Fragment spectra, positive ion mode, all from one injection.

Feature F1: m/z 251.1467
85.065 8 C5H9O+
93.070 12 C7H9+
95.086 7 C7H11+
99.044 13
105.070 9 C8H9+
107.086 8 C8H11+
109.065 9 C7H9O+
111.080 6 C7H11O+
123.080 13
133.101 11
149.042 40 C9H9S+
151.112 7 C10H15O+
157.101 8 C12H13+
158.109 12 C12H14+•
163.058 34 C10H11S+
169.122 9
173.133 6 C13H17+
175.112 12 C12H15O+
177.073 15 C11H13S+
179.089 14 C11H15S+
191.089 65 C12H15S+
191.143 6 C13H19O+
200.156 14 C15H20+•
204.097 6
205.105 15 C13H17S+
215.143 7 C15H19O+
233.153 15
251.145 100 C15H23OS+ (precursor)
What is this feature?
Ion C15H23OS+, likely [M+H]+ of C15H22OS; structure open. Confidence 0.84. Eluted at 576 s.

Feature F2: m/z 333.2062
81.070 20 C6H9+
85.065 30 C5H9O+
93.070 26 C7H9+
95.049 16 C6H7O+
95.086 33 C7H11+
99.044 27 C5H7O2+
107.086 31 C8H11+
109.065 29 C7H9O+
109.101 16 C8H13+
111.080 17 C7H11O+
119.085 18 C9H11+
121.065 18
121.101 24
122.081 100
123.084 18
125.096 16
133.101 18
135.081 24
135.117 24 C10H15+
136.120 17
145.101 22
149.096 22
159.117 18 C12H15+
165.091 19
183.102 21 C10H15O3+
297.185 19 C20H25O2+
315.196 39 C20H27O3+
333.205 38 C20H29O4+ (precursor)
Identity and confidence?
Ion C20H29O4+, likely [M+H]+ of C20H28O4; structure open. Confidence 0.85. Eluted at 582 s.

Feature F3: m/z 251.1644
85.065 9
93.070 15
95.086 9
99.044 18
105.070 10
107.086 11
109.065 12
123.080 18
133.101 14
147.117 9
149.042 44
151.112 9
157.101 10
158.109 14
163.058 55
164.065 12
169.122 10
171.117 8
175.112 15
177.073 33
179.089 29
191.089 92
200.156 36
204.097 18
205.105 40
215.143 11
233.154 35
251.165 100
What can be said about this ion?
Ion C15H23O3+, likely [M+H]+ of C15H22O3; structure open. Eluted at 573 s.

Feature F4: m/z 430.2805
81.070 6 C6H9+
85.065 99 C5H9O+
93.070 8 C7H9+
95.086 10 C7H11+
99.044 8 C5H7O2+
107.086 13 C8H11+
109.065 17 C7H9O+
111.080 11 C7H11O+
121.101 21
123.080 13
125.060 7
125.096 11
139.112 12 C9H15O+
147.117 9 C11H15+
149.096 14
151.075 16 C9H11O2+
165.091 14
167.107 100
183.102 43 C10H15O3+
187.148 7 C14H19+
199.133 37 C11H19O3+
205.159 12 C14H21O+
209.117 9 C12H17O3+
223.134 7
223.169 22 C14H23O2+
241.180 8 C14H25O3+
331.191 9 C20H27O4+
349.201 21 C20H29O5+
What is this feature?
Ion C22H40NO7+, likely [M+NH4]+ of C22H36O7; structure open. Confidence 0.89. Eluted at 590 s.

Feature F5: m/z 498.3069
85.065 29 C5H9O+
93.070 20 C7H9+
95.049 38 C6H7O+
95.086 23 C7H11+
99.044 36 C5H7O2+
107.086 25 C8H11+
109.065 28 C7H9O+
111.081 24 C7H11O+
113.060 24 C6H9O2+
121.101 26
123.081 23
125.060 18
125.096 22
133.101 17
139.075 16
149.096 26
151.112 19 C10H15O+
153.091 23
159.117 16 C12H15+
165.091 27
167.107 50
183.102 52 C10H15O3+
207.138 16 C13H19O2+
209.117 42 C12H17O3+
223.133 18 C13H19O3+
249.149 25 C15H21O3+
267.159 100 C15H23O4+
431.241 22
Which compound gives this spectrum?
Ion C26H44NO8+, likely [M+NH4]+ of C26H40O8; structure open. Confidence 0.88. Eluted at 583 s.

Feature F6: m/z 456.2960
85.065 50 C5H9O+
93.070 45 C7H9+
95.049 43 C6H7O+
95.086 65 C7H11+
99.044 65 C5H7O2+
107.086 66 C8H11+
109.065 59 C7H9O+
111.081 64 C7H11O+
121.101 66
123.080 51
125.096 49
131.086 37 C10H11+
133.101 46
139.075 44
147.117 44 C11H15+
149.096 50
151.112 42 C10H15O+
153.091 75
165.091 52
167.107 86
183.102 100 C10H15O3+
207.138 50 C13H19O2+
225.148 63 C13H21O3+
263.164 38 C16H23O3+
385.275 80
389.234 44 C23H33O5+
403.287 97
421.301 81
Identity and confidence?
Ion C24H42NO7+, likely [M+NH4]+ of C24H38O7; structure open. Confidence 0.88. Eluted at 573 s.

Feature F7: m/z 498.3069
85.065 12 C5H9O+
93.070 9 C7H9+
95.049 13 C6H7O+
95.086 10 C7H11+
99.044 16 C5H7O2+
107.086 11 C8H11+
109.065 10 C7H9O+
111.081 10 C7H11O+
113.060 7 C6H9O2+
121.101 11
123.080 10
125.060 7
125.096 9
133.101 7
137.096 7
149.096 10
151.112 8 C10H15O+
153.091 13
165.091 14
167.107 20
183.102 29 C10H15O3+
191.107 7 C12H15O2+
207.138 8 C13H19O2+
209.117 37 C12H17O3+
231.138 7 C15H19O2+
249.149 23 C15H21O3+
267.159 100 C15H23O4+
431.241 10
Annotation?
Ion C26H44NO8+, likely [M+NH4]+ of C26H40O8; structure open. Confidence 0.88. Eluted at 590 s.

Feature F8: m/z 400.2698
85.065 23 C5H9O+
93.070 23 C7H9+
95.086 26 C7H11+
99.044 47 C5H7O2+
107.086 23 C8H11+
109.065 27 C7H9O+
111.080 26 C7H11O+
119.086 18 C9H11+
121.101 37
123.080 25
125.096 18
133.101 23
137.096 18
139.112 30 C9H15O+
149.096 18
151.112 30 C10H15O+
153.091 20
157.122 37 C9H17O2+
165.091 26
167.107 31
179.107 21 C11H15O2+
183.102 70 C10H15O3+
197.116 19 C11H17O3+
205.122 34 C13H17O2+
223.133 41 C13H19O3+
315.196 65 C20H27O3+
333.206 100 C20H29O4+
351.217 89 C20H31O5+
Identity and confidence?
Ion C21H38NO6+, likely [M+NH4]+ of C21H34O6; structure open. Confidence 0.90. Eluted at 571 s.

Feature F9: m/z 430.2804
85.065 85 C5H9O+
93.070 12 C7H9+
95.049 14 C6H7O+
95.086 16 C7H11+
97.065 13 C6H9O+
99.044 18 C5H7O2+
107.086 15 C8H11+
109.065 18 C7H9O+
111.081 16 C7H11O+
121.101 29
123.081 12
125.096 15
139.075 13
139.112 14 C9H15O+
149.096 16
151.112 12 C10H15O+
153.091 19
165.091 12
167.107 100
169.123 13 C10H17O2+
183.102 18 C10H15O3+
199.133 33 C11H19O3+
205.123 13 C13H17O2+
207.138 11 C13H19O2+
211.133 13 C12H19O3+
223.133 27 C13H19O3+
241.143 59 C13H21O4+
349.202 15 C20H29O5+
Which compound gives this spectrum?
Ion C22H40NO7+, likely [M+NH4]+ of C22H36O7; structure open. Confidence 0.89. Eluted at 572 s.

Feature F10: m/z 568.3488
85.065 45 C5H9O+
93.070 29 C7H9+
95.049 33 C6H7O+
95.086 28 C7H11+
99.044 56 C5H7O2+
107.086 35 C8H11+
109.065 41 C7H9O+
111.080 26 C7H11O+
119.086 21 C9H11+
121.101 27
123.080 34
125.060 27
125.096 26
127.075 22
133.101 27
135.080 23
139.075 21
141.091 21 C8H13O2+
149.096 35
151.112 21 C10H15O+
153.091 30
159.117 21 C12H15+
165.091 48
167.107 48
183.102 100 C10H15O3+
209.117 22 C12H17O3+
267.159 21 C15H23O4+
351.217 26 C20H31O5+
Annotation?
Ion C30H50NO9+, likely [M+NH4]+ of C30H46O9; structure open. Confidence 0.80. Eluted at 581 s.

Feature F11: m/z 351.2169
81.070 51 C6H9+
85.065 79 C5H9O+
93.070 74 C7H9+
95.049 46 C6H7O+
95.086 74 C7H11+
99.044 100 C5H7O2+
105.070 42 C8H9+
107.086 67 C8H11+
109.065 77 C7H9O+
111.081 55 C7H11O+
119.086 42 C9H11+
121.101 55
123.080 69
125.096 52
133.101 52
135.080 49
137.096 40
145.101 49
147.117 41 C11H15+
149.096 56
151.112 56 C10H15O+
159.117 45 C12H15+
167.107 60
183.102 38 C10H15O3+
205.122 78 C13H17O2+
223.132 49 C13H19O3+
315.196 79 C20H27O3+
333.205 98
Which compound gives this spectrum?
Ion formula C20H31O5+; adduct and structure open. A better scan would help confirm this. Confidence 0.98. Eluted at 586 s.

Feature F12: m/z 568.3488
85.065 60 C5H9O+
93.070 36 C7H9+
95.049 40 C6H7O+
95.086 37 C7H11+
99.044 73 C5H7O2+
107.086 43 C8H11+
109.065 54 C7H9O+
111.080 41 C7H11O+
121.101 33
123.080 39
125.060 33
125.096 36
127.075 29
133.101 31
135.080 32
139.075 30
149.096 45
151.112 31 C10H15O+
153.091 43
159.117 26 C12H15+
165.091 64
167.107 69
183.102 100 C10H15O3+
209.117 33 C12H17O3+
223.132 27 C13H19O3+
267.159 36 C15H23O4+
333.206 29 C20H29O4+
351.217 67 C20H31O5+
What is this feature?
Ion C30H50NO9+, likely [M+NH4]+ of C30H46O9; structure open. Confidence 0.80. Eluted at 575 s.

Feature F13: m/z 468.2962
85.065 60 C5H9O+
93.070 51 C7H9+
95.049 55 C6H7O+
95.086 58 C7H11+
99.044 89 C5H7O2+
107.086 61 C8H11+
109.065 65 C7H9O+
111.081 51 C7H11O+
119.086 38 C9H11+
121.101 49
123.081 53
125.060 37
125.096 42
127.075 49
133.101 48
135.080 42
149.096 63
151.112 48 C10H15O+
153.091 59
159.117 39 C12H15+
165.091 63
167.107 85
183.102 100 C10H15O3+
205.122 43 C13H17O2+
223.133 65 C13H19O3+
251.164 41 C15H23O3+
415.247 57
433.258 77 C25H37O6+
Best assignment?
Ion C25H42NO7+, likely [M+NH4]+ of C25H38O7; structure open. Confidence 0.87. Eluted at 585 s.

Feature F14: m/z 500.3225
85.065 72 C5H9O+
93.070 50 C7H9+
95.049 43 C6H7O+
95.086 49 C7H11+
97.065 35 C6H9O+
99.044 79 C5H7O2+
107.086 52 C8H11+
109.065 64 C7H9O+
111.081 55 C7H11O+
121.101 45
123.081 56
125.060 34
125.096 52
133.101 45
139.075 34
141.091 72 C8H13O2+
149.096 50
151.112 49 C10H15O+
153.091 60
159.117 35 C12H15+
165.091 56
167.107 83
169.123 40 C10H17O2+
183.102 100 C10H15O3+
209.117 34 C12H17O3+
223.133 62 C13H19O3+
251.164 47 C15H23O3+
433.257 37
Best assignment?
Ion C26H46NO8+, likely [M+NH4]+ of C26H42O8; structure open. Confidence 0.89. Eluted at 590 s.

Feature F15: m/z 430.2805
81.070 5 C6H9+
85.065 30 C5H9O+
93.070 7 C7H9+
95.049 4 C6H7O+
95.086 8 C7H11+
99.044 10 C5H7O2+
107.086 7 C8H11+
109.065 8 C7H9O+
111.081 7 C7H11O+
121.101 11
123.081 10
125.060 9
125.096 7
137.096 7
139.112 6 C9H15O+
141.091 7 C8H13O2+
149.096 7
153.091 8
155.107 5 C9H15O2+
165.091 27
167.107 33
183.102 100 C10H15O3+
199.133 9 C11H19O3+
207.138 5 C13H19O2+
221.117 5 C13H17O3+
223.133 7 C13H19O3+
331.191 6 C20H27O4+
349.202 13 C20H29O5+
Annotation?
Ion C22H40NO7+, likely [M+NH4]+ of C22H36O7; structure open. Confidence 0.90. Eluted at 584 s.

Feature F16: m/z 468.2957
85.065 48 C5H9O+
93.070 45 C7H9+
95.049 41 C6H7O+
95.086 40 C7H11+
99.044 80 C5H7O2+
107.086 47 C8H11+
109.065 57 C7H9O+
111.080 35 C7H11O+
119.086 34 C9H11+
121.101 39
123.080 48
125.096 36
133.101 38
135.081 36
145.101 35
149.096 47
151.112 40 C10H15O+
153.091 44
159.117 33 C12H15+
165.091 59
167.107 67
183.102 100 C10H15O3+
205.122 38 C13H17O2+
223.133 45 C13H19O3+
251.164 36 C15H23O3+
267.159 32 C15H23O4+
415.248 53 C25H35O5+
433.260 67 C25H37O6+
What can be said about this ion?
Ion C25H42NO7+, likely [M+NH4]+ of C25H38O7; structure open. Confidence 0.88. Eluted at 572 s.

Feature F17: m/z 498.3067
85.065 57 C5H9O+
93.070 43 C7H9+
95.049 49 C6H7O+
95.086 41 C7H11+
99.044 77 C5H7O2+
107.086 44 C8H11+
109.065 54 C7H9O+
111.080 48 C7H11O+
119.086 30 C9H11+
121.101 43
123.080 47
125.060 35
125.096 42
127.075 41
133.101 38
135.080 33
139.075 32
145.101 30
149.096 47
151.112 38 C10H15O+
153.091 45
165.091 57
167.107 76
183.102 100 C10H15O3+
209.117 31 C12H17O3+
223.133 32 C13H19O3+
267.159 39 C15H23O4+
431.242 33 C25H35O6+
Which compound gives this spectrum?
Ion C26H44NO8+, likely [M+NH4]+ of C26H40O8; structure open. Confidence 0.88. Eluted at 569 s.

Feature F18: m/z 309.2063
81.070 65 C6H9+
85.065 79 C5H9O+
93.070 80 C7H9+
95.086 76 C7H11+
97.065 45 C6H9O+
99.044 61 C5H7O2+
101.060 46 C5H9O2+
105.070 55 C8H9+
107.086 86 C8H11+
109.065 64 C7H9O+
111.080 57 C7H11O+
119.086 44 C9H11+
121.101 89
123.080 57
125.096 46
127.075 45
133.101 53
135.117 42 C10H15+
145.101 61
147.117 80 C11H15+
149.096 45
151.112 47 C10H15O+
159.117 58 C12H15+
163.112 45 C11H15O+
181.122 39 C11H17O2+
255.173 40
273.185 96 C18H25O2+
291.194 100
What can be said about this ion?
Ion formula C18H29O4+; adduct and structure open. Confidence 0.97. Eluted at 580 s.

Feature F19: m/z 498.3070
85.065 23 C5H9O+
93.070 20 C7H9+
95.049 20 C6H7O+
95.086 21 C7H11+
99.044 36 C5H7O2+
107.086 24 C8H11+
109.065 28 C7H9O+
111.080 21 C7H11O+
119.086 15 C9H11+
121.101 21
123.081 22
125.060 17
125.096 19
127.075 17
133.101 17
135.081 16
139.075 15
149.096 22
151.112 19 C10H15O+
153.091 25
165.091 26
167.107 43
183.102 44 C10H15O3+
209.117 37 C12H17O3+
223.133 17 C13H19O3+
249.149 26 C15H21O3+
267.159 100 C15H23O4+
431.242 19 C25H35O6+
What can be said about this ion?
Ion C26H44NO8+, likely [M+NH4]+ of C26H40O8; structure open. Confidence 0.88. Eluted at 576 s.

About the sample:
Source given for the study: environmental samples
MS platform: Q Exactive
Study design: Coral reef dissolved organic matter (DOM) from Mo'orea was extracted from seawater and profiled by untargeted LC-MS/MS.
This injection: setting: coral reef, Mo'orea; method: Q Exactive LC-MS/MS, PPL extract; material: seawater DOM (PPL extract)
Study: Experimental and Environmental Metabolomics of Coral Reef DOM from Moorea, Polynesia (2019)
